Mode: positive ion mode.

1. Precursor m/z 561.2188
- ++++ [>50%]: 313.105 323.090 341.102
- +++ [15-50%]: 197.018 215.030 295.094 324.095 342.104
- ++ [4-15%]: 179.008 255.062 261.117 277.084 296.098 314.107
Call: Tentative formulas, best first: C26H33N4O10+ (100% of fragment height). Observed at 4.7 min.

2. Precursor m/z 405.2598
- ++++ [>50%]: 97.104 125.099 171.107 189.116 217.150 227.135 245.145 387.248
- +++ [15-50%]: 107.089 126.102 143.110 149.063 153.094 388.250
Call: Losses from the precursor: H2O to 387.248. Observed at 4.7 min.

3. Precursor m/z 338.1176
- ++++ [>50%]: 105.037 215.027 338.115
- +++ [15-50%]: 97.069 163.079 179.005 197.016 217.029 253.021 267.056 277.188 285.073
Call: Tentative formulas, best first: C15H20N3O4S+ (76% of fragment height). Observed at 4.8 min.

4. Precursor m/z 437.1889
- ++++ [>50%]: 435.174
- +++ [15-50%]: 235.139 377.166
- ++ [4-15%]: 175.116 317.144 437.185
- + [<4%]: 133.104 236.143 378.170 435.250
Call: Tentative formulas, best first: C25H29N2O3S+ (93% of fragment height). Losses from the precursor: C2H4O2 to 377.166. Observed at 4.8 min.

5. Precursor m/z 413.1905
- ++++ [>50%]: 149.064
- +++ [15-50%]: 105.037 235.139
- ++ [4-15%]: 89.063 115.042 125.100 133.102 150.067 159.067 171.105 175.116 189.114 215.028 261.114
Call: Tentative formulas, best first: C23H29N2O3S+ (92% of fragment height). Observed at 4.8 min.

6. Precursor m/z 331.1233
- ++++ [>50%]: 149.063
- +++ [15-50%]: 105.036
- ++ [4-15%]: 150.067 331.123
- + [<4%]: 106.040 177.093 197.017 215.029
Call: Tentative formulas, best first: C16H19N4O2S+ (90% of fragment height). If right, neutral C16H18N4O2S, [M+H]+. If C16H19N4O2S+: peaks explained: 149.063 C6H13O2S+, 105.036 C4H9OS+. Observed at 4.8 min.

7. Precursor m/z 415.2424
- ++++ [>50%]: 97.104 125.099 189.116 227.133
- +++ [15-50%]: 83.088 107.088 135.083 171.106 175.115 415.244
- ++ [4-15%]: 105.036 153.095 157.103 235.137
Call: Tentative composition C23H36NaO5+. This ion alone may not settle the call. Some main peaks are unassigned, so the spectrum may be mixed. Observed at 4.9 min.

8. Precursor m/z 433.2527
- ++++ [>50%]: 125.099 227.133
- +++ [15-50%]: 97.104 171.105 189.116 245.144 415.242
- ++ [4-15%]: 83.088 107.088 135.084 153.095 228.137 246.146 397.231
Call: Losses from the precursor: H2O to 415.242, 2 H2O to 397.231. By mass alone: 107.088 C8H11+. Observed at 4.9 min.

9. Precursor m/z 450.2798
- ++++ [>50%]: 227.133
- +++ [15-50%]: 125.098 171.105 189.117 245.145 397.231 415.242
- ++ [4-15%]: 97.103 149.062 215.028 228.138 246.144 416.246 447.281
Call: Tentative formulas, best first: C24H40N3O3S+ (93% of fragment height). Losses from the precursor: H2O + NH3 to 415.242. By mass alone: 125.098 C8H13O+, 97.103 C7H13+. Observed at 4.9 min.

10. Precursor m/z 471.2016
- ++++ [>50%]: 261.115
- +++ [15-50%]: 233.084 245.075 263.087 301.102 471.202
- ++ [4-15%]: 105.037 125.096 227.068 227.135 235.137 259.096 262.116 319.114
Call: Ion C24H32NaO8+, likely [M+Na]+ of C24H32O8; structure open. This scan alone may not settle the call. Observed at 4.9 min.
Peaks: 471.202 C24H32NaO8+ (precursor); 319.114 C15H20NaO6+; 301.102 C15H18NaO5+; 263.087 C12H16NaO5+; 261.115 C15H17O4+; 233.084 C13H13O4+; 227.068 C12H12NaO3+

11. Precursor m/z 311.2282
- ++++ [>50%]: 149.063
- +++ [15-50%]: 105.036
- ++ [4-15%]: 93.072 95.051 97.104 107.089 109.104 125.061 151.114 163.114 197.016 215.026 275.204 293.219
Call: By mass alone: 95.051 C6H7O+, 93.072 C7H9+. Observed at 4.9 min.

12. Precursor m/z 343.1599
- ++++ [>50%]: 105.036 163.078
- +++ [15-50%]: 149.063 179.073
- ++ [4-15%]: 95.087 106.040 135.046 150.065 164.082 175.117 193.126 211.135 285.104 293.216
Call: Tentative composition C20H24ClN2O+. This scan alone may not settle the call. Observed at 5.0 min.
Peaks: 285.104 C18H18ClO+; 105.036 C7H5O+; 95.087 C7H11+

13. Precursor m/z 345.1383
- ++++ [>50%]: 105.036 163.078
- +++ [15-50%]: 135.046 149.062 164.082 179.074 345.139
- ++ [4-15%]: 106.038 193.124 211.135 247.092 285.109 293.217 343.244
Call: Tentative formulas, best first: C17H21N4O2S+ (82% of fragment height). Observed at 5.0 min.

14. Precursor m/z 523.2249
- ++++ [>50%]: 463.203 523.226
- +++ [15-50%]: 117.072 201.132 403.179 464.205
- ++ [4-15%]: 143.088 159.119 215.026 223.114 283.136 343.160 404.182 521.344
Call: Losses from the precursor: C2H4O2 to 463.203, C6H12O6 to 343.160. Observed at 5.0 min.

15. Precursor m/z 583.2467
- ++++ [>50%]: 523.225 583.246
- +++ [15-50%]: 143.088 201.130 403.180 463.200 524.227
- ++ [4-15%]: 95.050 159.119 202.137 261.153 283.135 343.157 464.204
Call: Tentative composition C28H39O13+. This scan alone may not settle the call. Observed at 5.1 min.

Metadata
Organism or sample type: Homo sapiens
Mass spectrometer: maXis
Preparation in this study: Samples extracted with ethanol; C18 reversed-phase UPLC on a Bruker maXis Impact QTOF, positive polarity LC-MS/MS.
Material: oral cavity swab
Clinical group: healthy late preterm infant
Method: C18 RP-UPLC maXis Impact positive mode
